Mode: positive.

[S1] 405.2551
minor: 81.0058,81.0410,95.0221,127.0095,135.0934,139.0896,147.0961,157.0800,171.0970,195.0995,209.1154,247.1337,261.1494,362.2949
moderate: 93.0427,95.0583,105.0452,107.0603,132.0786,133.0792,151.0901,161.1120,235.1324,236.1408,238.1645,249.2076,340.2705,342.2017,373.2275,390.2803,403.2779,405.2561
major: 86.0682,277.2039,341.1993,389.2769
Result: Low-mass fragments fit 107.0603 C6H7N2+, 105.0452 C6H5N2+. Formula: undetermined. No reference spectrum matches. Observed at 320 s.

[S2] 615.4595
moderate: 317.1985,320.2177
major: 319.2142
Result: Tentative formulas, best first: C33H63N2O8+ 0.23. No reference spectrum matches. Observed at 323 s.

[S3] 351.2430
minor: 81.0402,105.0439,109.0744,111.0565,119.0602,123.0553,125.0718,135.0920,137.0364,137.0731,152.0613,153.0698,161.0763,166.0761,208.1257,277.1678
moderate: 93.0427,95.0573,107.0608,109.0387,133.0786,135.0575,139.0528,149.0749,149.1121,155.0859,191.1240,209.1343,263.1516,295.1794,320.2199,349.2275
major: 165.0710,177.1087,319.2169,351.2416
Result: Ion formula probably C23H31N2O+. A better scan would help confirm this. Observed at 321 s.

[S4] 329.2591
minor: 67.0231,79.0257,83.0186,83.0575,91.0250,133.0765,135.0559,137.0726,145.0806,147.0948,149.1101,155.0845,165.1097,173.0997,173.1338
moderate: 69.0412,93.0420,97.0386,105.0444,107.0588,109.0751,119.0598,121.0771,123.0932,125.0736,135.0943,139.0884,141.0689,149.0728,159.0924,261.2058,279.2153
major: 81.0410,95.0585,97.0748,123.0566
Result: Ion formula probably C21H33N2O+. A better scan would help confirm this. Some main peaks are unassigned, so the spectrum may be mixed. Observed at 319 s.

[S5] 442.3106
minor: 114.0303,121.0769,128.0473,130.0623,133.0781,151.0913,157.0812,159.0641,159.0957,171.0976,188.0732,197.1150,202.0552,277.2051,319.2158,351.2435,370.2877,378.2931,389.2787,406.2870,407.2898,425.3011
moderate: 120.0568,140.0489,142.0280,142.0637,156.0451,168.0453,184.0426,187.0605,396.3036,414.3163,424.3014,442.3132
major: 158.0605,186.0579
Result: Losses from the precursor: CO to 414.3163, CH2O2 to 396.3036. Tentative formulas, best first: C23H44N3O3S+ 0.23. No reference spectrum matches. Observed at 318 s.

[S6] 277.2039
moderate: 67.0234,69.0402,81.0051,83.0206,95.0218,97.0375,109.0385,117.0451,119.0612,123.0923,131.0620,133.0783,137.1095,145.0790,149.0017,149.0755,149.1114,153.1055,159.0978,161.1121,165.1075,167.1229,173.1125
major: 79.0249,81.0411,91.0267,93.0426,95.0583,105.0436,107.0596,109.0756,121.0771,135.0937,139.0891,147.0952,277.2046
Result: Low-mass fragments fit 123.0923 C7H11N2+, 117.0451 C7H5N2+, 109.0756 C6H9N2+. Formula: undetermined. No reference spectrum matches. Observed at 321 s.

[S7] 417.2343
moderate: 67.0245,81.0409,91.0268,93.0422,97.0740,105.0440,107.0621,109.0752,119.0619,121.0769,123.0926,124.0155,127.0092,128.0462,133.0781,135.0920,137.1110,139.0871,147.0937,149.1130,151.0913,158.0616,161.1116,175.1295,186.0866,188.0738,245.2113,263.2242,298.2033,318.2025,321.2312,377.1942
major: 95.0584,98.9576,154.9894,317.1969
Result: Low-mass fragments fit 139.0871 C7H11N2O+, 135.0920 C8H11N2+, 109.0752 C6H9N2+, 105.0440 C6H5N2+. Formula: undetermined. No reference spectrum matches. Observed at 305 s.

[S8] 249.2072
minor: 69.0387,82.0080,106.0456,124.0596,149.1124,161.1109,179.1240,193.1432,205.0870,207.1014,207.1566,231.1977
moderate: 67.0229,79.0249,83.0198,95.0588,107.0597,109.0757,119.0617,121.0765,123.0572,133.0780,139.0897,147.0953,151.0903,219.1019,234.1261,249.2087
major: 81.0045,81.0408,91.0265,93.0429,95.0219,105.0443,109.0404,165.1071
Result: Low-mass fragments fit 109.0757 C6H9N2+, 107.0597 C6H7N2+, 105.0443 C6H5N2+. Formula: undetermined. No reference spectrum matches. Observed at 315 s.

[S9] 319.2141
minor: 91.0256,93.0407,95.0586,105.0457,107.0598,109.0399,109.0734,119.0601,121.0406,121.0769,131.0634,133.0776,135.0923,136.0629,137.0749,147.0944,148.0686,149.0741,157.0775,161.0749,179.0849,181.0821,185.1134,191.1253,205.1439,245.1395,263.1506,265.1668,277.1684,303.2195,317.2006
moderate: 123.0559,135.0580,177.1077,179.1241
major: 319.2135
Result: Losses from the precursor: C4H8 to 263.1506. Low-mass fragments fit 119.0601 C7H7N2+, 109.0399 C5H5N2O+, 107.0598 C6H7N2+. Formula: undetermined. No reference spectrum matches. Observed at 322 s.

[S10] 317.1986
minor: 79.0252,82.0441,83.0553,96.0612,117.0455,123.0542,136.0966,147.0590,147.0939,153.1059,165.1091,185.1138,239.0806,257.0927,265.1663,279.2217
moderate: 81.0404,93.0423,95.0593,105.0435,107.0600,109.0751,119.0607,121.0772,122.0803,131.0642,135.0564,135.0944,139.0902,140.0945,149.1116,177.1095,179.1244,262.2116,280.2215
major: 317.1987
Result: Low-mass fragments fit 119.0607 C7H7N2+, 107.0600 C6H7N2+. Formula: undetermined. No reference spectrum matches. Observed at 321 s.

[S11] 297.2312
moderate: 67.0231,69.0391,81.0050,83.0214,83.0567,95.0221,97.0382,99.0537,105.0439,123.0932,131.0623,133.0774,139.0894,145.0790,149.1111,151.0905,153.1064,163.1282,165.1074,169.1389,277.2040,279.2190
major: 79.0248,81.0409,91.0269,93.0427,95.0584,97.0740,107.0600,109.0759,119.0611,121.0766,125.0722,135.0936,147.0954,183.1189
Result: Losses from the precursor: H2O to 279.2190. Low-mass fragments fit 109.0759 C6H9N2+, 107.0600 C6H7N2+, 105.0439 C6H5N2+. Formula: undetermined. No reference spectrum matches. Observed at 323 s.

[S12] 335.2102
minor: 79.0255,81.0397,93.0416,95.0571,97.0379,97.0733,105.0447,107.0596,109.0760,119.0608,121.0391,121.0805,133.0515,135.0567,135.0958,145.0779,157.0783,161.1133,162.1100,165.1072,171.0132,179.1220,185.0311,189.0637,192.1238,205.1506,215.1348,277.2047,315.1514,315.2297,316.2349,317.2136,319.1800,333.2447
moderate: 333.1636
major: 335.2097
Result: Low-mass fragments fit 119.0608 C7H7N2+, 109.0760 C6H9N2+, 107.0596 C6H7N2+, 105.0447 C6H5N2+. Formula: undetermined. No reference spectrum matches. Observed at 309 s.

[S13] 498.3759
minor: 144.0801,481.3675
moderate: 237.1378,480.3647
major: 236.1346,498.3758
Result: Losses from the precursor: H2O to 480.3647. Low-mass fragments fit 144.0801 C10H10N+. Formula: undetermined. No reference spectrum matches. Observed at 306 s.

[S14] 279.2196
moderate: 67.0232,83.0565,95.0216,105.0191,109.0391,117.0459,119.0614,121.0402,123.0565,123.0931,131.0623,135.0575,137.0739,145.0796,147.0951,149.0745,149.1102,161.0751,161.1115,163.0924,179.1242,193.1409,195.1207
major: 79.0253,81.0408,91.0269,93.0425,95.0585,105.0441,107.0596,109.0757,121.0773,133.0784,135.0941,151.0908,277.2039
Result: Low-mass fragments fit 109.0757 C6H9N2+. Formula: undetermined. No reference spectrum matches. Observed at 308 s.

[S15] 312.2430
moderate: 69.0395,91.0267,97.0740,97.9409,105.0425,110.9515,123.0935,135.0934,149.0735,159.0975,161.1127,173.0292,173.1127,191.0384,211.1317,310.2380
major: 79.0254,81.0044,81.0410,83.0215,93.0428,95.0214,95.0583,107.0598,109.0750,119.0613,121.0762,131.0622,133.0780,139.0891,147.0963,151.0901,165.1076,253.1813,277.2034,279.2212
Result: Low-mass fragments fit 121.0762 C7H9N2+, 107.0598 C6H7N2+. Formula: undetermined. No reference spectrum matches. Observed at 315 s.

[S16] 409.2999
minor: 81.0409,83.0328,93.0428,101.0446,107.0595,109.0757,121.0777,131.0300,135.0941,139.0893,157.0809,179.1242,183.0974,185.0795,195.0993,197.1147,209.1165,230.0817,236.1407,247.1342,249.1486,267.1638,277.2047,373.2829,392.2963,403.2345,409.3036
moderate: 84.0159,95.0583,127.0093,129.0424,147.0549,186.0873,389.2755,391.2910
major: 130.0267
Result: Low-mass fragments fit 109.0757 C6H9N2+. Tentative formulas, best first: C22H41N4OS+ 0.08. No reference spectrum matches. Observed at 308 s.

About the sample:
Organism or sample type: Polyporus leptocephalus
MS platform: impact HD
Run details: material: mushroom fruiting body tissue; extract: methanol; setting: wild collected, mushroom festival, rural
Study: Mount Pisgah Mushrooms 2019 Samples
Accession: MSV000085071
